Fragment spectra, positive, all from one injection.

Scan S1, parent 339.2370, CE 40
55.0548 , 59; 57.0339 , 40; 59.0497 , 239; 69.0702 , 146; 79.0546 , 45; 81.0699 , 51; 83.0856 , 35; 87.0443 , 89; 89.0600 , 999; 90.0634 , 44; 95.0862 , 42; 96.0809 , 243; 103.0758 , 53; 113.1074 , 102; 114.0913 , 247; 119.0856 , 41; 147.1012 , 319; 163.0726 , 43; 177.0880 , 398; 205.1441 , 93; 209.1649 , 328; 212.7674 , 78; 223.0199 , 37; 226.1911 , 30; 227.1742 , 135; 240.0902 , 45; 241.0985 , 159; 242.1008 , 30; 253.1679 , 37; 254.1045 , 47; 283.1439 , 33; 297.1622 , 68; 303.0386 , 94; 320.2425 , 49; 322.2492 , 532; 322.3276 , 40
Composition C16H35O7+; not identified further. This ion alone may not settle the call. Some main peaks are unassigned, so the spectrum may be mixed. RT = 367 s

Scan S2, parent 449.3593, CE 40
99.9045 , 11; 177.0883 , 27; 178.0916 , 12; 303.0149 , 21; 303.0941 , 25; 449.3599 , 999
Composition C26H50NaO4+; not identified further. This ion alone may not settle the call. RT = 367 s

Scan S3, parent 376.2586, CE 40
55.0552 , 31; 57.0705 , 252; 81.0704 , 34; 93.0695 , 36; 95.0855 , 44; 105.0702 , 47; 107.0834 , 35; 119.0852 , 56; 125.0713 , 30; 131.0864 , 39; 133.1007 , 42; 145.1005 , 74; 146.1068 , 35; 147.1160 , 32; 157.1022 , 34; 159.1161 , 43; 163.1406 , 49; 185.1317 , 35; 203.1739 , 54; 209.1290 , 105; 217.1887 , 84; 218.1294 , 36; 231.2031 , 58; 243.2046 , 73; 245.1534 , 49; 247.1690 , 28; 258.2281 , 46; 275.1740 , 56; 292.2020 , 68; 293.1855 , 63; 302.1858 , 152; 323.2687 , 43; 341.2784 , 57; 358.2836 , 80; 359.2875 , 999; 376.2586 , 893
Ion formula probably C21H34N3O3+. This ion alone may not settle the call. RT = 368 s

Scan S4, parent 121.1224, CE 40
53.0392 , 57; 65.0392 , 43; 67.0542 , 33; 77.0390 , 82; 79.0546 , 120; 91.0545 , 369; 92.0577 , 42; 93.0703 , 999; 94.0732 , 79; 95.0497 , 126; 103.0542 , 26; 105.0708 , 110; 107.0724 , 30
Formula: undetermined. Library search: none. RT = 368 s

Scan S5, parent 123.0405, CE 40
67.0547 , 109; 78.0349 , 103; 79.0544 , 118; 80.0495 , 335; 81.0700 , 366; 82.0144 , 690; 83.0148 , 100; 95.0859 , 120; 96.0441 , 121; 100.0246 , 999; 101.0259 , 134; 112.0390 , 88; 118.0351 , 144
Probably not a sample metabolite as such: magnesium adduct ion, MgC4H7N2O+. RT = 368 s

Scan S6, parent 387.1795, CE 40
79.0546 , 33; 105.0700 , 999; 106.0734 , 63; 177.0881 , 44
[M+H]+ of C22H26O6; best candidate, uncertain: Cc1ccc(C2OC3COC(c4ccc(C)cc4)OC3C(C(O)CO)O2)cc1. RT = 368 s.
Assigned peaks: 105.0700 = C8H9+
Structure candidates for C22H26O6 [M+H]+, most likely first: Cc1ccc(C2OC3COC(c4ccc(C)cc4)OC3C(C(O)CO)O2)cc1: 59%; none of these: 41%

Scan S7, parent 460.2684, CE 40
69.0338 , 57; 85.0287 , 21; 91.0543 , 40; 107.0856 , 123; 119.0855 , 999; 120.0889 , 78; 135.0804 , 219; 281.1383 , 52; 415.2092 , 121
Formula candidates: C26H38NO6+ (74% of fragment height). Assuming C26H38NO6+: fragments: 281.1383 C15H21O5+, 135.0804 C9H11O+, 119.0855 C9H11+, 107.0856 C8H11+, 69.0338 C4H5O+. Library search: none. RT = 368 s

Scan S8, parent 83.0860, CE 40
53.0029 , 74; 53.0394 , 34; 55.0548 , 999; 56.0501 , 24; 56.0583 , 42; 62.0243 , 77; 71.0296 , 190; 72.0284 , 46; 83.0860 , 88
Mass differences fit C2H4 to 55.0548. Fragments with one fitting formula: 55.0548 C4H7+. Formula: undetermined. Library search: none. The spectrum may be mixed. RT = 369 s

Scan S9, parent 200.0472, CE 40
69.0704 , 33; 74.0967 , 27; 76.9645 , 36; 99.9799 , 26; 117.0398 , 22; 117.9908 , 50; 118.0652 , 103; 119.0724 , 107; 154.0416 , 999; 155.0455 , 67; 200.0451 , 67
[M+H]+ of C9H10ClNO2; best candidate, uncertain: Fenclonine, NC(Cc1ccc(Cl)cc1)C(=O)O. RT = 369 s.
Assigned peaks: 118.0652 = C8H8N+; 119.0724 = C8H9N+•; 154.0416 = C8H9ClN+
Structure candidates for C9H10ClNO2 [M+H]+, most likely first: Fenclonine, NC(Cc1ccc(Cl)cc1)C(=O)O: 54%; 2-Chloro-phenylalanine, NC(Cc1ccccc1Cl)C(=O)O: 7%; 3-chloro-phenylalanine, NC(Cc1cccc(Cl)c1)C(=O)O: 5%; none of these: 34%

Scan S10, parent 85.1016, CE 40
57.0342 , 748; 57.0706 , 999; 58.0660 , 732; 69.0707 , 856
Ion formula probably C6H13+. The spectrum may be mixed. RT = 369 s.
Assigned peaks: 57.0706 = C4H9+; 69.0707 = C5H9+

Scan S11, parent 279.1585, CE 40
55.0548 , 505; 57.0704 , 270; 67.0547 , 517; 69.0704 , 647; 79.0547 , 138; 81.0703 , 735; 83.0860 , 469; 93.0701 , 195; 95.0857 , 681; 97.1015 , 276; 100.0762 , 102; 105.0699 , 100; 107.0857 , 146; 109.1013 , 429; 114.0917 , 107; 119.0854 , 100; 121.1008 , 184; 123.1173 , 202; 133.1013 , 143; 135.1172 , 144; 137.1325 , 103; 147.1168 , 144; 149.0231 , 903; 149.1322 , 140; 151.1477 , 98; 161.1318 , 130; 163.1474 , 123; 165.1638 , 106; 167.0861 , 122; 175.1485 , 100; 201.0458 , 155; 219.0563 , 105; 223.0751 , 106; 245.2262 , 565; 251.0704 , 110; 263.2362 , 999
C16H23O4+; most likely C16H22O4 as [M+H]+. No structure assigned. Likely class: Benzene and substituted derivatives. RT = 369 s.
Assigned peaks: 55.0548 = C4H7+; 57.0704 = C4H9+; 67.0547 = C5H7+; 69.0704 = C5H9+; 79.0547 = C6H7+; 81.0703 = C6H9+; 83.0860 = C6H11+; 93.0701 = C7H9+; 95.0857 = C7H11+; 97.1015 = C7H13+; 105.0699 = C8H9+; 107.0857 = C8H11+; 109.1013 = C8H13+; 119.0854 = C9H11+; 121.1008 = C9H13+; 123.1173 = C9H15+; 133.1013 = C10H13+; 135.1172 = C10H15+; 137.1325 = C10H17+; 147.1168 = C11H15+; 149.0231 = C8H5O3+; 149.1322 = C11H17+; 151.1477 = C11H19+; 161.1318 = C12H17+; 163.1474 = C12H19+; 165.1638 = C12H21+; 167.0861 = C13H11+; 175.1485 = C13H19+
Structure candidates for C16H22O4 [M+H]+, most likely first: Dibutyl phthalate, CCCCOC(=O)c1ccccc1C(=O)OCCCC: 30%; Diisobutyl phthalate, CC(C)COC(=O)c1ccccc1C(=O)OCC(C)C: 11%; none of these: 59%

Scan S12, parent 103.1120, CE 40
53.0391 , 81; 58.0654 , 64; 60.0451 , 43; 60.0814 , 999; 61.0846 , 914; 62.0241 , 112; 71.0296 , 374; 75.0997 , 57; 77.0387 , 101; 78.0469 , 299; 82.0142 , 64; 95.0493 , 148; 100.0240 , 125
Ion formula probably C6H15O+. This ion alone may not settle the call. The spectrum may be mixed. RT = 369 s

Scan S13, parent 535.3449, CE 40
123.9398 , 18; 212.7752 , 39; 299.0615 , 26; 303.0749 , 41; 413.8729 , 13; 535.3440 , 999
Reads as siloxane background ion. This scan alone may not settle the call. RT = 369 s

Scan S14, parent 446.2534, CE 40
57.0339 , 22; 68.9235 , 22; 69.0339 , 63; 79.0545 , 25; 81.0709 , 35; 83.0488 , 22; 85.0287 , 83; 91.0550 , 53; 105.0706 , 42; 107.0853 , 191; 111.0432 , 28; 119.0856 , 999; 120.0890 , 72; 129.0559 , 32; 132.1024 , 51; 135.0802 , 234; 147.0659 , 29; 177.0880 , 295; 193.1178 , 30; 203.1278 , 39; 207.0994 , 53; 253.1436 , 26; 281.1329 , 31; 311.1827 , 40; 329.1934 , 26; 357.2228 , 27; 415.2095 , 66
C25H36NO6+; most likely C25H32O6 as [M+NH4]+. No structure assigned. RT = 369 s.
Assigned peaks: 69.0339 = C4H5O+; 85.0287 = C4H5O2+; 91.0550 = C7H7+; 105.0706 = C8H9+; 107.0853 = C8H11+; 119.0856 = C9H11+; 135.0802 = C9H11O+
Structure candidates for C25H32O6 [M+NH4]+, most likely first: Cc1ccc(C2OC(C(O)CO)C3OC(c4ccc(C)c(C)c4)OC(C)C3O2)cc1C: 13%; Cc1ccc(C2OC3COC(c4ccc(C(C)C)cc4)OC3C(C(O)CO)O2)cc1C: 9%; Cc1ccc(C2OCC3OC(c4ccc(C(C)C)cc4)OC(C(O)CO)C3O2)cc1C: 5%; none of these: 73%

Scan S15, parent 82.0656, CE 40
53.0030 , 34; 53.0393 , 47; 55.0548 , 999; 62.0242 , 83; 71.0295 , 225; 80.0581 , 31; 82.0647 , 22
Ion formula probably C5H8N+. RT = 369 s.
Assigned peaks: 53.0393 = C4H5+; 55.0548 = C4H7+

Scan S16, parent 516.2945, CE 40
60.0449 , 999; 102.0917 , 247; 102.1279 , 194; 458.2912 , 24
Formula candidates: C29H42NO7+ (82% of fragment height). Assuming C29H42NO7+: peaks explained: 102.1279 C6H16N+, 102.0917 C5H12NO+, 60.0449 C2H6NO+. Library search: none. RT = 369 s

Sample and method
Sample origin: Homo sapiens
Mass spectrometer: Thermo Orbitrap Exploris 120
Preparation in this study: 10 uL whole blood extracted with 90 uL cold 5:3:2 methanol:acetonitrile:water, vortexed, centrifuged; positive mode dried and resuspended in 0.1% formic acid. C18 reversed phase LC, Orbitrap full MS 65-975 m/z, 120,000 resolution.
Sample: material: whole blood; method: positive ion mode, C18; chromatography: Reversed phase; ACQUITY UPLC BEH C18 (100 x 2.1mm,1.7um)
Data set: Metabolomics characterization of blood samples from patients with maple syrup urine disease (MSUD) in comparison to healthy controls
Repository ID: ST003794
